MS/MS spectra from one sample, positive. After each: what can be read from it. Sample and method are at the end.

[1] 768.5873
++++ above 60% of base peak: 184.0734 [C5H15NO4P+]
+++ 25-60%: 86.0964 [C5H12N+] / 146.9818
++ 5-25%: 57.0703 [C4H9+] / 69.0701 [C5H9+] / 71.0858 [C5H11+] / 83.0856 [C6H11+] / 85.1012 [C6H13+] / 97.1012 [C7H13+] / 709.5162 [C41H74O7P+] / 710.5169
+ below 5%: 55.0548 [C4H7+] / 57.0339 / 60.0812 / 71.0731 / 87.0998 / 111.1171 / 124.9999 / 185.0770 / 563.5377 / 564.5459 / 768.5845 [C44H83NO7P+ precursor]
Assignment: Tentative composition C44H83NO7P+. Likely class: Glycerophospholipids. Estimated probability 0.85. RT 418 s.

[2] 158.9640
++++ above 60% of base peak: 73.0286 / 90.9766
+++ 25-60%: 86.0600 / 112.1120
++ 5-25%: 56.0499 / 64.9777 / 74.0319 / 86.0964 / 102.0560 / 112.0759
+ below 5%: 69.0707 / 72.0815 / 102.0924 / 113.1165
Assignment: No formula scored well. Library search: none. RT 419 s.

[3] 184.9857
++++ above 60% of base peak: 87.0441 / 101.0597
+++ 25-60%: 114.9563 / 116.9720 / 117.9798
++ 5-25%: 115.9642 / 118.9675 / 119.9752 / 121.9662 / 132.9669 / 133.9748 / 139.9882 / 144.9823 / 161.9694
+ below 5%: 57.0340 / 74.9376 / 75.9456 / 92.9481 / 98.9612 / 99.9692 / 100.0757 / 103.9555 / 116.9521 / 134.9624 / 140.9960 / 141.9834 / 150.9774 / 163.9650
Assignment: Likely inorganic or metal-containing ion. Estimated probability 0.80. RT 421 s.

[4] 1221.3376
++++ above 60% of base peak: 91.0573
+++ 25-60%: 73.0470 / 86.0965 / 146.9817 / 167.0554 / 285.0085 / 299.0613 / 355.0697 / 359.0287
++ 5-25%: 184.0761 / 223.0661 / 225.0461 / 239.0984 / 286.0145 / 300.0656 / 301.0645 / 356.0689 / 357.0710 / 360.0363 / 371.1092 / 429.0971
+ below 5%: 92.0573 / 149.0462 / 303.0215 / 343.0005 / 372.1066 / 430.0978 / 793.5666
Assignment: Likely siloxane background ion. Estimated probability 0.95. RT 422 s.

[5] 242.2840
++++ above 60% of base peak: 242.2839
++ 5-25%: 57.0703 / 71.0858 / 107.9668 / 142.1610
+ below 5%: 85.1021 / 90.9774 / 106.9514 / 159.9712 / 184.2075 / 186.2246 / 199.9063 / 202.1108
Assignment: The ion is C16H36N+. RT 425 s.

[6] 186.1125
++++ above 60% of base peak: 87.0441 [C4H7O2+] / 101.0597 [C5H9O2+]
+++ 25-60%: 119.9752 / 186.1126 [C9H16NO3+ precursor]
++ 5-25%: 88.0216 / 102.0630 / 116.9517 / 117.9597 / 117.9801 / 118.9676 / 121.9662 / 123.9645 / 134.9624 / 144.9821 / 163.9648
+ below 5%: 57.0339 [C3H5O+] / 60.0448 / 88.0471 / 100.0758 / 114.9565 / 116.9721 / 132.9667 / 135.9709 / 141.9838 / 142.9912 / 146.9804
Assignment: The ion is C9H16NO3+. This scan alone may not settle the call. Estimated probability 0.95. RT 430 s.

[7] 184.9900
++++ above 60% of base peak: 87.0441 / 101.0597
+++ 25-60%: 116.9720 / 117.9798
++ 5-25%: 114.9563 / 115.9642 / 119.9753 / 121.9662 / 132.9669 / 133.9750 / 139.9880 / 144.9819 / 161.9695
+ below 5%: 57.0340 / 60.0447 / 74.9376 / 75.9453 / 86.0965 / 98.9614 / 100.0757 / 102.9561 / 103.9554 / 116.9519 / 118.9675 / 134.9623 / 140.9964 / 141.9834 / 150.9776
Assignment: Likely inorganic or metal-containing ion. Estimated probability 0.80. RT 432 s.

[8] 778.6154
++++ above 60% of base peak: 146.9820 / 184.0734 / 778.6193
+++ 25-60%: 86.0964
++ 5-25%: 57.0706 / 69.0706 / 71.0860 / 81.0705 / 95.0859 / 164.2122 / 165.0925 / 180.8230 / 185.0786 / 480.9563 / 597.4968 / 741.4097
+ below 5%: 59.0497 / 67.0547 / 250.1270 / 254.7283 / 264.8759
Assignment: By mass alone: 95.0859 C7H11+, 86.0964 C5H12N+, 81.0705 C6H9+, 71.0860 C5H11+, 69.0706 C5H9+, 57.0706 C4H9+. No formula scored well. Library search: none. RT 432 s.

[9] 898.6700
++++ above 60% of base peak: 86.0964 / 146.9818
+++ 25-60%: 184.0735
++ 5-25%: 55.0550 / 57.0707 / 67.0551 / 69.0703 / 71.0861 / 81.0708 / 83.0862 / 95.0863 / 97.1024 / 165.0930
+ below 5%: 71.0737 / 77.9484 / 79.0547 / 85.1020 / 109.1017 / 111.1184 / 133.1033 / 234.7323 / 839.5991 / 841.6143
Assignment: By mass alone: 95.0863 C7H11+, 86.0964 C5H12N+, 83.0862 C6H11+, 81.0708 C6H9+, 71.0861 C5H11+, 69.0703 C5H9+, 67.0551 C5H7+, 57.0707 C4H9+, 55.0550 C4H7+. No formula scored well. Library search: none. RT 433 s.

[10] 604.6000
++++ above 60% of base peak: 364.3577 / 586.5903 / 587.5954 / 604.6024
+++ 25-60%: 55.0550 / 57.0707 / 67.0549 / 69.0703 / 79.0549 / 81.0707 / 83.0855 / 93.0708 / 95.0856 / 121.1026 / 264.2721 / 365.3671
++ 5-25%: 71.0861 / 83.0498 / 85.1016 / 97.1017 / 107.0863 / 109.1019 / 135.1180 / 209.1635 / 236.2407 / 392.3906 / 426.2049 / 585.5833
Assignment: Precursor loses H2O to 586.5903. By mass alone: 109.1019 C8H13+, 107.0863 C8H11+, 97.1017 C7H13+, 95.0856 C7H11+, 93.0708 C7H9+, 85.1016 C6H13+, 83.0855 C6H11+, 83.0498 C5H7O+, 81.0707 C6H9+, 79.0549 C6H7+, 71.0861 C5H11+, 69.0703 C5H9+, 67.0549 C5H7+, 57.0707 C4H9+, 55.0550 C4H7+. No formula scored well. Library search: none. RT 433 s.

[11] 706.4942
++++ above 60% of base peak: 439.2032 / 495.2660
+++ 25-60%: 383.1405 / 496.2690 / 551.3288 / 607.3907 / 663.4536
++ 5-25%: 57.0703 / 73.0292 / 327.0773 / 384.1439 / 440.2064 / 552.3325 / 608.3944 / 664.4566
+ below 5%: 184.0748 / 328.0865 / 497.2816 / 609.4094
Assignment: By mass alone: 73.0292 C3H5O2+, 57.0703 C4H9+. Ranked ion formulas (unconfirmed): C37H74NO7P2+, score 0.23. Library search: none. RT 433 s.

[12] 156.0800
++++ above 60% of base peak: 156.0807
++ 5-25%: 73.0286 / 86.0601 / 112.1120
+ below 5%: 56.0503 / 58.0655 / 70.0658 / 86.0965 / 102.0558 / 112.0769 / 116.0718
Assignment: No formula scored well. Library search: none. RT 434 s.

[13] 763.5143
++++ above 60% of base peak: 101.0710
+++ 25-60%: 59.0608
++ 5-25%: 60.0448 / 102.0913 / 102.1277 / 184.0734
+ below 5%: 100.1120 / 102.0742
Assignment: By mass alone: 102.1277 C6H16N+, 101.0710 C4H9N2O+, 60.0448 C2H6NO+, 59.0608 C2H7N2+. No formula scored well. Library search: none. RT 435 s.

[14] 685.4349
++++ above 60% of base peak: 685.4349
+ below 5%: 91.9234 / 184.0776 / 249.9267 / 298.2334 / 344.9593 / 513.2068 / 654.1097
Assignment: The ion is C42H63NaO4P+. Another ion of the same compound would help confirm this. RT 435 s.

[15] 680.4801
++++ above 60% of base peak: 495.2660 [C30H40O4P+]
+++ 25-60%: 383.1405 [C22H24O4P+] / 439.2032 [C26H32O4P+] / 496.2693 / 551.3289 [C34H48O4P+] / 607.3908 [C38H56O4P+]
++ 5-25%: 57.0696 [C4H9+ from *C(C)(C)C] / 327.0772 [C18H16O4P+] / 384.1440 / 440.2065 / 552.3323 / 608.3936 / 663.4530 [C42H64O4P+] / 664.4570 [C42H65O4P+•]
+ below 5%: 328.0802 / 497.2720 / 553.3360 / 609.3971
Assignment: Likely Tris(2,4-di-tert-butylphenyl)phosphate, CC(C)(C)c1ccc(OP(=O)(Oc2ccc(C(C)(C)C)cc2C(C)(C)C)Oc2ccc(C(C)(C)C)cc2C(C)(C)C)c(C(C)(C)C)c1 (C42H63O4P, [M+NH4]+). Estimated probability 0.86. RT 435 s.
Possible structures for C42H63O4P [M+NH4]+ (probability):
Tris(2,4-di-tert-butylphenyl)phosphate, CC(C)(C)c1ccc(OP(=O)(Oc2ccc(C(C)(C)C)cc2C(C)(C)C)Oc2ccc(C(C)(C)C)cc2C(C)(C)C)c(C(C)(C)C)c1, p=86%
something else, p=14%

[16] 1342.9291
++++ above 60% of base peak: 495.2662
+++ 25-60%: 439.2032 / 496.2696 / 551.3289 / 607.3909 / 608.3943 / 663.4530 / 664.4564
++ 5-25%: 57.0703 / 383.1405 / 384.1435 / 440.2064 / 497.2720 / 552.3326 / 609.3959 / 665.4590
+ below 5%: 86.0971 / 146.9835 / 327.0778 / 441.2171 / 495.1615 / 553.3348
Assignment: Tentative composition C84H130NO8P2+. Another ion of the same compound would help confirm this. RT 435 s.

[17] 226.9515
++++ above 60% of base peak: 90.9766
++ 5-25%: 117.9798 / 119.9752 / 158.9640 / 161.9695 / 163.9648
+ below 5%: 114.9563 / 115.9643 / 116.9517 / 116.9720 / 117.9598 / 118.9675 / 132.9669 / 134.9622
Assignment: Likely inorganic or metal-containing ion. Estimated probability 0.80. RT 437 s.

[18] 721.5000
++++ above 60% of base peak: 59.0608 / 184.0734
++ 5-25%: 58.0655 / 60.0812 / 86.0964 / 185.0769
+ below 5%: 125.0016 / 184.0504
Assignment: By mass alone: 86.0964 C5H12N+, 60.0812 C3H10N+, 59.0608 C2H7N2+, 58.0655 C3H8N+. No formula scored well. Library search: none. RT 437 s.

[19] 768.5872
++++ above 60% of base peak: 86.0965 [C5H12N+] / 146.9818 [C2H5NaO4P+] / 184.0735
+++ 25-60%: 57.0703 [C4H9+] / 69.0701 [C5H9+] / 71.0858 [C5H11+] / 83.0856 [C6H11+]
++ 5-25%: 55.0547 [C4H7+] / 57.0339 [C3H5O+] / 81.0699 [C6H9+] / 85.1012 [C6H13+] / 95.0855 [C7H11+] / 97.1012 [C7H13+] / 111.1168 [C8H15+] / 447.3467 / 563.5381 / 564.5436 / 585.5241 / 709.5148 [C39H75NaO7P+] / 710.5161 / 768.5904 [C42H84NNaO7P+ precursor]
+ below 5%: 67.0550 [C5H7+] / 71.0732 / 87.1005 / 109.1012 [C8H13+] / 125.0013 / 184.0504 / 586.5360
Assignment: Tentative composition C42H84NNaO7P+. Likely class: Glycerophospholipids. Estimated probability 0.85. RT 439 s.

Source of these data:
Source: Homo sapiens
Instrument: Q Exactive
Preparation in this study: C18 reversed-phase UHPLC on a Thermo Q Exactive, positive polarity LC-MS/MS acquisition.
Method: C18 RP-UHPLC, positive mode, Q Exactive
Material: blood plasma
Project: ONR HumanStudy
